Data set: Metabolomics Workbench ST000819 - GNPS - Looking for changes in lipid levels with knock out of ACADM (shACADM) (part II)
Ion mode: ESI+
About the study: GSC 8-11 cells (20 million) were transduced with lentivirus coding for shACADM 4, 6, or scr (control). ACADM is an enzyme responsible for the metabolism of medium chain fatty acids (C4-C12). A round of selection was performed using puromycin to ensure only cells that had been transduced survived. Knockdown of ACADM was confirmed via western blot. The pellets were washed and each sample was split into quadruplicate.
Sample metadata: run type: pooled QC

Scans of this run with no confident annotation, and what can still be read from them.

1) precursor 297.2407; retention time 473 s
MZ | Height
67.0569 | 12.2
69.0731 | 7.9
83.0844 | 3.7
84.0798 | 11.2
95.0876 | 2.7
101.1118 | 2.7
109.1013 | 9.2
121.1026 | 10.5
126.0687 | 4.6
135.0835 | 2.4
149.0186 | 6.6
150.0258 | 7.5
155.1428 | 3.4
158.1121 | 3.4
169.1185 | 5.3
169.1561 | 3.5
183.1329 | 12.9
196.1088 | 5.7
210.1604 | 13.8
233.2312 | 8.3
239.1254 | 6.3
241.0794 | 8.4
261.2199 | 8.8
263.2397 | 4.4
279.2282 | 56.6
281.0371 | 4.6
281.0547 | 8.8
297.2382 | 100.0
Neutral losses: 2 H2O to 261.2199. Low-mass fragments fit 109.1013 C8H13+, 84.0798 C5H10N+, 83.0844 C6H11+. Formula: undetermined. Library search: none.

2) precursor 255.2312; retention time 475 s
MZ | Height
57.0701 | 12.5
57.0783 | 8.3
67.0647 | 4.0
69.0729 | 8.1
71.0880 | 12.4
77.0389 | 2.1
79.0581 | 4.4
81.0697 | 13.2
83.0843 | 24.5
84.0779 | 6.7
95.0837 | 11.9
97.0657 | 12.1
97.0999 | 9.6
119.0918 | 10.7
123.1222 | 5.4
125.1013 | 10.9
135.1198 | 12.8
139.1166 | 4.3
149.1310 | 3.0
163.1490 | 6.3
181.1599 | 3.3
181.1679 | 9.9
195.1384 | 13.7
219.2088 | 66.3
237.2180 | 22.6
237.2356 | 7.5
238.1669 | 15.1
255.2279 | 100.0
Low-mass fragments fit 97.0999 C7H13+, 97.0657 C6H9O+, 83.0843 C6H11+, 81.0697 C6H9+, 57.0701 C4H9+. Formula: undetermined. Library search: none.

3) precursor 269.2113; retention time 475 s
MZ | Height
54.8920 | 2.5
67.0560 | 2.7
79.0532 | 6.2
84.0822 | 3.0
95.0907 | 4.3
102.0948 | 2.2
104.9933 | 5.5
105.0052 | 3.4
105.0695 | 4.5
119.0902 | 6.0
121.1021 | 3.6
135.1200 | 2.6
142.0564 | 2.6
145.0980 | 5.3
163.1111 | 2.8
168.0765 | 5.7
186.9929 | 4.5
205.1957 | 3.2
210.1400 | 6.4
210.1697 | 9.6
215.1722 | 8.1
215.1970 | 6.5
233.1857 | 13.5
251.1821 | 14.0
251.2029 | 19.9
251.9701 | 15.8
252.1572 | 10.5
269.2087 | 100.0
Neutral losses: H2O to 251.2029, C3H9N to 210.1400, CH2O2 + H2O to 205.1957. Low-mass fragments fit 121.1021 C9H13+. Formula: undetermined. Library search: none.

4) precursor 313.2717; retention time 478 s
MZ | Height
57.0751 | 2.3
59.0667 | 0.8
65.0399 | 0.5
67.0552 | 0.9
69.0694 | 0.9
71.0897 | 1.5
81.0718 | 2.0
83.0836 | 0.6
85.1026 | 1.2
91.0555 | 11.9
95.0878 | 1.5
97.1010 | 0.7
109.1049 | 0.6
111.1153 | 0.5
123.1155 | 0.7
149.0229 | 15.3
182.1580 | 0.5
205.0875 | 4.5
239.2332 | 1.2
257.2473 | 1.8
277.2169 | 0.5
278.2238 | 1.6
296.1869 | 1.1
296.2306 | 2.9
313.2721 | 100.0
Low-mass fragments fit 69.0694 C5H9+, 67.0552 C5H7+. Formula: undetermined. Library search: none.

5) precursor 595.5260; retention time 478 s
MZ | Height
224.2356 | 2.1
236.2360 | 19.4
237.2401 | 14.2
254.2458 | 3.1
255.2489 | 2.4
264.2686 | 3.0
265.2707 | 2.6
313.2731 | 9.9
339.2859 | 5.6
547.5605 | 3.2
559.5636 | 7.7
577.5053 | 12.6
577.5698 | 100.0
Tentative composition C37H71O5+. Much of the strong signal is not assigned to this ion.

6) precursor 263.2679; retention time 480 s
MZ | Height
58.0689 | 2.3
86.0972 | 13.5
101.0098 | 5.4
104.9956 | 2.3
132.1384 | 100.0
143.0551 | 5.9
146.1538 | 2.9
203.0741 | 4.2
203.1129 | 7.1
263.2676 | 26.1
Tentative composition C14H35N2O2+. Class: Organonitrogen compounds. Another ion of the same compound would help confirm this.
Fragment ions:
- m/z 86.0972 C5H12N+
- m/z 132.1384 C7H18NO+
- m/z 263.2676 C14H35N2O2+ (precursor)

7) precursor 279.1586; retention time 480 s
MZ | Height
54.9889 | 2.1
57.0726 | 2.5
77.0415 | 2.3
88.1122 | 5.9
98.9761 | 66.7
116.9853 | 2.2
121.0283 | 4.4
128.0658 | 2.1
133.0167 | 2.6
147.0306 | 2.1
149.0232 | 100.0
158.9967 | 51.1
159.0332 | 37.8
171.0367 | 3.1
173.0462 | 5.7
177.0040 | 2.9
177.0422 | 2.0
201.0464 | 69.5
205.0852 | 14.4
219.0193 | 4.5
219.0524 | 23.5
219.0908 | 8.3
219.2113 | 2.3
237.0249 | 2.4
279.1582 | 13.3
Probably not a sample metabolite as such: calcium adduct ion, CaC10H27N2O4+.

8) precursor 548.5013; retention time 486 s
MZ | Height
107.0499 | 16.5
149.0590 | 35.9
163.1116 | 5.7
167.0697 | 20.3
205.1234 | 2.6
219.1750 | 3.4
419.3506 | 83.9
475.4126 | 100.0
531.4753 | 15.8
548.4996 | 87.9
[M+NH4]+ of C35H62O3; probably Irganox 1076, CCCCCCCCCCCCCCCCCCOC(=O)CCc1cc(C(C)(C)C)c(O)c(C(C)(C)C)c1 or a near isomer. Class: Fatty Acyls.
Fragment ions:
- m/z 107.0499 C7H7O+
- m/z 149.0590 C9H9O2+
- m/z 163.1116 C11H15O+
- m/z 167.0697 C9H11O3+
- m/z 419.3506 C27H47O3+
- m/z 475.4126 C31H55O3+ loss of C4H11N
- m/z 531.4753 C35H63O3+ loss of NH3
- m/z 548.4996 C35H66NO3+ (precursor)
Candidates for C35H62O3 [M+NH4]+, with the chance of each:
- Irganox 1076, CCCCCCCCCCCCCCCCCCOC(=O)CCc1cc(C(C)(C)C)c(O)c(C(C)(C)C)c1 (0.39)
- octadecyl 3-(2,3-ditert-butyl-4-hydroxyphenyl)propanoate, CCCCCCCCCCCCCCCCCCOC(=O)CCc1ccc(O)c(C(C)(C)C)c1C(C)(C)C (0.03)
- none of these (0.58)

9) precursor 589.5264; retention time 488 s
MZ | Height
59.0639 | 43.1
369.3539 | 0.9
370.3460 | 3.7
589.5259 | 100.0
The ion is C37H69N2O3+. Another ion of the same compound would help confirm this.

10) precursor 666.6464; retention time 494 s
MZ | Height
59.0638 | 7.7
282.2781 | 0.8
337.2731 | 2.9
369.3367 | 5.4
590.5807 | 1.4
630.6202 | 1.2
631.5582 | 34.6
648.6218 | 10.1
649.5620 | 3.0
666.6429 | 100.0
Likely inorganic or metal-containing ion. A better scan would help confirm this.

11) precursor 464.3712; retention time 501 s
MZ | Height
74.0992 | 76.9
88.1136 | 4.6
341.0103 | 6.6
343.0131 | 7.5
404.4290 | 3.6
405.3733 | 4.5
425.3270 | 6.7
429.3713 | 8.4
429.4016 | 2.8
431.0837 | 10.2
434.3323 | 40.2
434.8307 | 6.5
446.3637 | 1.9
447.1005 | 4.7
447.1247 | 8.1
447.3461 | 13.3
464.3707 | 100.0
Tentative composition C28H50NO4+. A better scan would help confirm this.

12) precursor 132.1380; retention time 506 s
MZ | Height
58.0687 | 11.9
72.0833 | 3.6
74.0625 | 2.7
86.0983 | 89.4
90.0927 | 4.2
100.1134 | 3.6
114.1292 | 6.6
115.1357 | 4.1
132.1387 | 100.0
Tentative composition C7H18NO+. A better scan would help confirm this. Much of the strong signal is not assigned to this ion.

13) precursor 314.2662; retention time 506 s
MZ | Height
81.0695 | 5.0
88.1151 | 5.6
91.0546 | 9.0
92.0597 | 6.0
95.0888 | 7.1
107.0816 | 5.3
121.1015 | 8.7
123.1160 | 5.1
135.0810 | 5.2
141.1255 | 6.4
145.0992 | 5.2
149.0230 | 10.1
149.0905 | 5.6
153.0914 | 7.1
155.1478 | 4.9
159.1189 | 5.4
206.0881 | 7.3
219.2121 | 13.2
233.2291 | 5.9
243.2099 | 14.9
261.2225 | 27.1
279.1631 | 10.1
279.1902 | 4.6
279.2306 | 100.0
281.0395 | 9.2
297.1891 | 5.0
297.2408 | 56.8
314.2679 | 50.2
Ion C18H36NO3+, likely [M+NH4]+ of C18H32O3; structure open.
Fragment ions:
- m/z 81.0695 C6H9+
- m/z 91.0546 C7H7+
- m/z 121.1015 C9H13+
- m/z 123.1160 C9H15+
- m/z 135.0810 C9H11O+
- m/z 153.0914 C9H13O2+
- m/z 219.2121 C16H27+ loss of C2H9NO3
- m/z 243.2099 C18H27+ loss of H9NO3
- m/z 261.2225 C18H29O+ loss of 2 H2O + NH3
- m/z 279.2306 C18H31O2+ loss of H2O + NH3
- m/z 297.2408 C18H33O3+ loss of NH3
- m/z 314.2679 C18H36NO3+ (precursor)

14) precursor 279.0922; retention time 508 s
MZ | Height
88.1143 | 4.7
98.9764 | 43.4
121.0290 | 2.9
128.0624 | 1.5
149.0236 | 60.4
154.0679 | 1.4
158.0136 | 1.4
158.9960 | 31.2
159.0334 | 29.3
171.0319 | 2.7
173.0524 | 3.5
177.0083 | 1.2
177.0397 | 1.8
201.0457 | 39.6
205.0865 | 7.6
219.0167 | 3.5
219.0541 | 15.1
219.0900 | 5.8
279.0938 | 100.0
The ion is C18H16OP+. Much of the strong signal is not assigned to this ion.

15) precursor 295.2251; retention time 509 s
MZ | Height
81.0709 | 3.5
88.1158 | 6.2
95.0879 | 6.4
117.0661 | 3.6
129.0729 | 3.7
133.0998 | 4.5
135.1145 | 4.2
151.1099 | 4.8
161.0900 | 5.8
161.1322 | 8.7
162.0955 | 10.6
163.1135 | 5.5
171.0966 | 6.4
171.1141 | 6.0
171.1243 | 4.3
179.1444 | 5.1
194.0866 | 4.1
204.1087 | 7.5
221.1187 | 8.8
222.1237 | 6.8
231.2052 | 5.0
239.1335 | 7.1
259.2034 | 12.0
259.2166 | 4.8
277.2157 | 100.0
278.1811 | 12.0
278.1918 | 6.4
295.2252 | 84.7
Ion C18H31O3+, likely [M+H]+ of C18H30O3; structure open.
Fragment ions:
- m/z 161.1322 C12H17+
- m/z 277.2157 C18H29O2+ loss of H2O
- m/z 295.2252 C18H31O3+ (precursor)

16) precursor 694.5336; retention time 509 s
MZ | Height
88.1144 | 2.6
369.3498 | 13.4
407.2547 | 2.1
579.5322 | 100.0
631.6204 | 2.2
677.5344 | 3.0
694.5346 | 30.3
The ion is C37H77NO8P+.

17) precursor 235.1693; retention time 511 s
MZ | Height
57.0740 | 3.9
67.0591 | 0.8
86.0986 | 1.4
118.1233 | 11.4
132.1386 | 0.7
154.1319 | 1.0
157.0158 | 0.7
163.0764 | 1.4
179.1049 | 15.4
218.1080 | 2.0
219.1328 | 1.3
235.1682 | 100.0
Ion C15H23O2+, likely [M+H]+ of C15H22O2; structure open.

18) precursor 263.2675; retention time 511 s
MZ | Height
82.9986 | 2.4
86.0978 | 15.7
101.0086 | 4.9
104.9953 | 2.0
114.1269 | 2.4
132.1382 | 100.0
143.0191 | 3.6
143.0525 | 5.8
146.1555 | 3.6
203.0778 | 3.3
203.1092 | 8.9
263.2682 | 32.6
Tentative composition C14H35N2O2+. Another ion of the same compound would help confirm this.
Fragment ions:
- m/z 132.1382 C7H18NO+
- m/z 263.2682 C14H35N2O2+ (precursor)

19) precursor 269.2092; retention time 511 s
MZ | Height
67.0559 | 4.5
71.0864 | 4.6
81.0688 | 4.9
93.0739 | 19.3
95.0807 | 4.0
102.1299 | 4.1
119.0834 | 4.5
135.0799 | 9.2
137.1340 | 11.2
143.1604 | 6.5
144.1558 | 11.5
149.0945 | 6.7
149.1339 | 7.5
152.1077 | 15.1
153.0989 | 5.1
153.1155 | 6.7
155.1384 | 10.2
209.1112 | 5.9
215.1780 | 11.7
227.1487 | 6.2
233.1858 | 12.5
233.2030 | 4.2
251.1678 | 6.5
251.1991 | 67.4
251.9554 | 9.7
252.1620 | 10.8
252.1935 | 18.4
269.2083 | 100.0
Neutral losses: H2O to 251.1991, 3 H2O to 215.1780. Tentative formulas, best first: C16H29O3+ 0.60. The first would be C16H28O3 as [M+H]+. If C16H29O3+: peaks explained: 251.1991 C16H27O2+, 215.1780 C16H23+, 135.0799 C9H11O+, 81.0688 C6H9+, 71.0864 C5H11+. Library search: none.
